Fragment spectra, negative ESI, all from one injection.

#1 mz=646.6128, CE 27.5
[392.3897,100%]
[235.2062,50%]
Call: Probably Cer 42:2;O2, C42H81NO3, as [M-H]-. Another ion of the same compound would help confirm this.

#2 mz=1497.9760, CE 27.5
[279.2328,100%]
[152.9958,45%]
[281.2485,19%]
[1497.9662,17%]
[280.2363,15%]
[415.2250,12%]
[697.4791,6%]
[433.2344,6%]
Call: Fragments: 415.2250 C21H36O6P-, 281.2485 C18H33O2-, 279.2328 C18H31O2-, 152.9958 C3H6O5P-. Best ion formula, uncertain: C85H143O17P2-.

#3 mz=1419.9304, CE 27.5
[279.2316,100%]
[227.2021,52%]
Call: Best ion formula, uncertain: C77H138NaO17P2-. Another ion of the same compound would help confirm this.

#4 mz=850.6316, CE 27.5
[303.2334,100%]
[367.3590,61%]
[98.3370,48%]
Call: Assigned ions: 367.3590 C24H47O2-, 303.2334 C20H31O2-. Tentatively the lipid PE 44:4 (C49H90NO8P, [M-H]-).

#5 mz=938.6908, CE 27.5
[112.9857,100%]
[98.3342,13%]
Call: Best ion formula, uncertain: C51H97NNaO12-. Another ion of the same compound would help confirm this.

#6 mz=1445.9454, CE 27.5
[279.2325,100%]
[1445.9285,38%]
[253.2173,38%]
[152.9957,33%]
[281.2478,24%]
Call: Ion C79H140NaO17P2-, likely [M+Na-2H]- of C79H142O17P2; structure open. Likely class: Glycerophospholipids. Another ion of the same compound would help confirm this.

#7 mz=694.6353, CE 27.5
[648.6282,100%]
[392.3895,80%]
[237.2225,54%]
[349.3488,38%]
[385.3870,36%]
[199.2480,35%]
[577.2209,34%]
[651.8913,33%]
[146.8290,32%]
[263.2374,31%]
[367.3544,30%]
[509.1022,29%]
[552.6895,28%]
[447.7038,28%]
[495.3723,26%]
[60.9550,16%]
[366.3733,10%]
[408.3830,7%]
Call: Fragments: 648.6282 C42H82NO3-, 392.3895 C26H50NO-, 263.2374 C18H31O-, 237.2225 C16H29O-. Composition C43H84NO5-; not identified further.

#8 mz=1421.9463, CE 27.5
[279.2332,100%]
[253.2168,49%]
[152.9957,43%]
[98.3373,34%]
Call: Peaks explained: 279.2332 C18H31O2-, 253.2168 C16H29O2-, 152.9957 C3H6O5P-. Best ion formula, uncertain: C79H139O17P2-. Likely class: Glycerophospholipids.

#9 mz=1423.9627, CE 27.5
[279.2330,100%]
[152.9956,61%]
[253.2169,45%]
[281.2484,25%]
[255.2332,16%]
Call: Main product ions: 279.2330 C18H31O2-, 152.9956 C3H6O5P-. Ion C79H141O17P2-, likely [M-H]- of C79H142O17P2; structure open. Likely class: Glycerophospholipids.

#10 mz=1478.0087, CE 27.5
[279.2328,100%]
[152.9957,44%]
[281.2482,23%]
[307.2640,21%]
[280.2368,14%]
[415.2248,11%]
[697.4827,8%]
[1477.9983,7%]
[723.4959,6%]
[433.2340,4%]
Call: Assigned ions: 415.2248 C21H36O6P-, 307.2640 C20H35O2-, 281.2482 C18H33O2-, 279.2328 C18H31O2-, 152.9957 C3H6O5P-. Best ion formula, uncertain: C83H147O17P2-. Likely class: Glycerophospholipids.

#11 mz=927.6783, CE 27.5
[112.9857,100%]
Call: Best ion formula, uncertain: C49H97N2NaO10P-. Another ion of the same compound would help confirm this.

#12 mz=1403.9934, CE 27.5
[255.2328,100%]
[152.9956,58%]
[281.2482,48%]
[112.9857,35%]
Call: Fragments: 281.2482 C18H33O2-, 255.2328 C16H31O2-, 152.9956 C3H6O5P-. Ion C77H145O17P2-, likely [M-H]- of C77H146O17P2; structure open.

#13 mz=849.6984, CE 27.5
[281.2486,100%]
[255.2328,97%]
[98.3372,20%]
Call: Assigned ions: 281.2486 C18H33O2-, 255.2328 C16H31O2-. Best ion formula, uncertain: C55H93O6-.

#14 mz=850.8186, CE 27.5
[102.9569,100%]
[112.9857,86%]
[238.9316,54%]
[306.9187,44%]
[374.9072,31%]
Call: Likely salt cluster ion: C12H12O24ClNa12-.

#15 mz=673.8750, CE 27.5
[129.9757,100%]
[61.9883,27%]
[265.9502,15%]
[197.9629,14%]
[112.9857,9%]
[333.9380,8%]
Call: Likely inorganic or metal-containing ion.

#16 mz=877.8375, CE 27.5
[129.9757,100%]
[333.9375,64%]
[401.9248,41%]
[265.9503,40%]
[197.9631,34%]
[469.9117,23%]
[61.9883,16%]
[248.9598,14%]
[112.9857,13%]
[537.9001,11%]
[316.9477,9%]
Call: Likely salt cluster ion: C12H12NO27Na12-.

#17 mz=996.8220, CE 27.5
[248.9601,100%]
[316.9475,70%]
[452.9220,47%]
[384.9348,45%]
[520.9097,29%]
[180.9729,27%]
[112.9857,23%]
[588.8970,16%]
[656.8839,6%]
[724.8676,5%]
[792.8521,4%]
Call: Likely salt cluster ion: C15H11O26F6Na12-.

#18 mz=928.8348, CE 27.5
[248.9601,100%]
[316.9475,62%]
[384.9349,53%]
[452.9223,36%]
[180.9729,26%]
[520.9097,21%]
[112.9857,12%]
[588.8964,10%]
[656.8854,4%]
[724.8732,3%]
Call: Likely salt cluster ion: C14H10O24F6Na11-.

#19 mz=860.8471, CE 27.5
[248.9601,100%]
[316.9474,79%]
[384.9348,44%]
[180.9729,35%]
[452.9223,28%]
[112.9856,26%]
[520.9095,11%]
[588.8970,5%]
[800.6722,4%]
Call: Likely salt cluster ion: C13H9O22F6Na10-.

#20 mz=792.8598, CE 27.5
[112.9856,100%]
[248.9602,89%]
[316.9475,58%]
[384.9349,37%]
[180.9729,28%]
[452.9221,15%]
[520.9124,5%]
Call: Likely salt cluster ion: C12H8O20F6Na9-.

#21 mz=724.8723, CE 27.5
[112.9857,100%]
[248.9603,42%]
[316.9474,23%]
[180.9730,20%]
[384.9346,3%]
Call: Likely salt cluster ion: C11H7O18F6Na8-.

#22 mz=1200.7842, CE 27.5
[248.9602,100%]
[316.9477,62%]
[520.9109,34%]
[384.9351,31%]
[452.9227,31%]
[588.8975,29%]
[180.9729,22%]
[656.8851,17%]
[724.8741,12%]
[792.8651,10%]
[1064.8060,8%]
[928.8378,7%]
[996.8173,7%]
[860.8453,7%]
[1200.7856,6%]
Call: Likely salt cluster ion: C18H14O32F6Na15-.

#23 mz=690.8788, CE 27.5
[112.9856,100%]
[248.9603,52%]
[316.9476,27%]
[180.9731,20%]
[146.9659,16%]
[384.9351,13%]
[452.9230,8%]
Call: Likely inorganic or metal-containing ion.

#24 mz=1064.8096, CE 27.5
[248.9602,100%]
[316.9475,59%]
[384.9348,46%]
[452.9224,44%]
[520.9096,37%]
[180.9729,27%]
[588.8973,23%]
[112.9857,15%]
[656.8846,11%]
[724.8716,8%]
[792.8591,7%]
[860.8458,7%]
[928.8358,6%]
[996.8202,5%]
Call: Likely salt cluster ion: C16H12O28F6Na13-.

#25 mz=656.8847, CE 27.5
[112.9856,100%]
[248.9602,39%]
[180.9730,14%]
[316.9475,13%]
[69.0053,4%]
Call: Likely inorganic or metal-containing ion.
